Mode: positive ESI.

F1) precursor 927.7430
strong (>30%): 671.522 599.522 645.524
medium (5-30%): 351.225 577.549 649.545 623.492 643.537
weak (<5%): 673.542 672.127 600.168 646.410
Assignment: Tentative composition C59H100NaO6+. Observed at 27.5 min.
Peak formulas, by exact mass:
- 671.522 C40H72NaO6+
- 599.522 C43H67O+

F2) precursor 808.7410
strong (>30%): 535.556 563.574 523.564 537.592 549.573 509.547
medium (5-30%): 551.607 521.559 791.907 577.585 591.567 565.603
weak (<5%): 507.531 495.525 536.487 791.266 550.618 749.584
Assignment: Tentative composition C50H98NO6+. This scan alone may not settle the call. Observed at 27.6 min.

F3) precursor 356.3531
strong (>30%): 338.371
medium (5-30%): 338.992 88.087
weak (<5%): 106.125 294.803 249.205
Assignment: Ion formula C22H46NO2+; adduct and structure open. Much of the strong signal is not assigned to this ion. Observed at 27.7 min.

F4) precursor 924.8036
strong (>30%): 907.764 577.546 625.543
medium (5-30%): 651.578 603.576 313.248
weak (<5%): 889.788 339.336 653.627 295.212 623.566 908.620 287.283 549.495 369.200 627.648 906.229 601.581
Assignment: Tentative composition C59H106NO6+. Observed at 27.7 min.

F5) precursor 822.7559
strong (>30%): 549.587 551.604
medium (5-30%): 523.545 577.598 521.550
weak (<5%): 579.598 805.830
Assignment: Tentative composition C51H100NO6+. Observed at 27.9 min.
Peak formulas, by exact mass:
- 523.545 C35H71O2+

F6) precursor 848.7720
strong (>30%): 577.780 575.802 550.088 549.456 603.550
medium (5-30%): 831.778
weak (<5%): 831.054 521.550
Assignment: Tentative composition C53H102NO6+. Much of the strong signal is not assigned to this ion. Observed at 27.8 min.

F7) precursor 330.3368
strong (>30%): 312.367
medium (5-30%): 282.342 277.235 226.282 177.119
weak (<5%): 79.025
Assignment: Tentative composition C20H44NO2+. Much of the strong signal is not assigned to this ion. Observed at 27.8 min.

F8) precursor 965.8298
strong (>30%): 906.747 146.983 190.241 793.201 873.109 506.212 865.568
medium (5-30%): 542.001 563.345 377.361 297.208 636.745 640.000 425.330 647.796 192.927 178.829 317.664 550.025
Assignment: Tentative composition C61H109N2O6+. This ion alone may not settle the call. Observed at 27.7 min.

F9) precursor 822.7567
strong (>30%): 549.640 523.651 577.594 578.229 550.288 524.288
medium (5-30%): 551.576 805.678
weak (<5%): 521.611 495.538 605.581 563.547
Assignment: Tentative composition C51H100NO6+. Observed at 27.8 min.

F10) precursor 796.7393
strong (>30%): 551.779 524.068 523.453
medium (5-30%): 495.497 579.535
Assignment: Tentative composition C49H98NO6+. Much of the strong signal is not assigned to this ion. Observed at 27.8 min.

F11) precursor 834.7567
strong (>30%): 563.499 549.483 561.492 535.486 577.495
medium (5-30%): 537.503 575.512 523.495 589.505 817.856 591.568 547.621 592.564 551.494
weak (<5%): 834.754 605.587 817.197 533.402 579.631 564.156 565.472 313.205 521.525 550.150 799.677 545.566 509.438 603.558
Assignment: Ion formula C52H100NO6+; adduct and structure open. Observed at 27.7 min.

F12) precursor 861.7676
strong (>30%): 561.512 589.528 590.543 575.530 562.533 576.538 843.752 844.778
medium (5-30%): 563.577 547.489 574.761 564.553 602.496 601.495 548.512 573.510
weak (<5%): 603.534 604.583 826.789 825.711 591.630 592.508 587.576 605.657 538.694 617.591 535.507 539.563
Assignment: Tentative composition C53H101N2O6+. This ion alone may not settle the call. Observed at 27.5 min.
Peak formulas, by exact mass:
- 576.538 C37H70NO3+
- 575.530 C37H69NO3+•
- 573.510 C34H69O6+
- 563.577 C38H75O2+
- 561.512 C33H69O6+

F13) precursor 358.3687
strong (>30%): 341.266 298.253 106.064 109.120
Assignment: Ion formula C22H48NO2+; adduct and structure open. Observed at 27.6 min.

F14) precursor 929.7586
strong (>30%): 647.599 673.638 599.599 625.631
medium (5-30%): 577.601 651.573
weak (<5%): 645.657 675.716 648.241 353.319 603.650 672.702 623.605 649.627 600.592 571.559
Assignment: Tentative composition C59H102NaO6+. Observed at 27.7 min.
Peak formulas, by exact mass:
- 673.638 C41H85O6+
- 645.657 C44H85O2+
- 625.631 C44H81O+
- 599.599 C38H79O4+

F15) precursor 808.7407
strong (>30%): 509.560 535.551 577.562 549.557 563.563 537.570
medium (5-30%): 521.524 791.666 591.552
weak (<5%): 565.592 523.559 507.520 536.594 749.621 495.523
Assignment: Ion formula C50H98NO6+; adduct and structure open. This scan alone may not settle the call. Observed at 27.5 min.

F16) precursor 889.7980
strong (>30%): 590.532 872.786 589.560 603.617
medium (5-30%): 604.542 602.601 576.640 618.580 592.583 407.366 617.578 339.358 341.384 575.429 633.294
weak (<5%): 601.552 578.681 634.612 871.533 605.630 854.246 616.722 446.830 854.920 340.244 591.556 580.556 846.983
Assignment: Tentative composition C55H105N2O6+. This ion alone may not settle the call. Observed at 27.9 min.

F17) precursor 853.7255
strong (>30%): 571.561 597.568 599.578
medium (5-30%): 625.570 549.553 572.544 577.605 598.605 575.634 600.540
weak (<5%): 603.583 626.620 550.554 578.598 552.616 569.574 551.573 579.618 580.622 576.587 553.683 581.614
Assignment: Ion formula C53H98NaO6+; adduct and structure open. This scan alone may not settle the call. Observed at 27.8 min.

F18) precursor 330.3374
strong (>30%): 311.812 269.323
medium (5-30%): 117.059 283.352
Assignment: Ion formula C20H44NO2+; adduct and structure open. Much of the strong signal is not assigned to this ion. Observed at 27.5 min.

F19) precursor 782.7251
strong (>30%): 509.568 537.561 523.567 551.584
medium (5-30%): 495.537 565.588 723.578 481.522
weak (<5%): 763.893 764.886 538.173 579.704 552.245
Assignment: Tentative composition C48H96NO6+. Observed at 27.5 min.
Peak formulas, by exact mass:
- 537.561 C36H73O2+
- 509.568 C35H73O+

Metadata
Organism or sample type: Homo sapiens
MS platform: LTQ Orbitrap Velos
Study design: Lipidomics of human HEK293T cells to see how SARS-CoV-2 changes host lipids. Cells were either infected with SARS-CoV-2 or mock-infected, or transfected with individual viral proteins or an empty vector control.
Strain: HEK293T
Time: 48 h
Material: cells
Treatment: viral protein orf6 plasmid
Title: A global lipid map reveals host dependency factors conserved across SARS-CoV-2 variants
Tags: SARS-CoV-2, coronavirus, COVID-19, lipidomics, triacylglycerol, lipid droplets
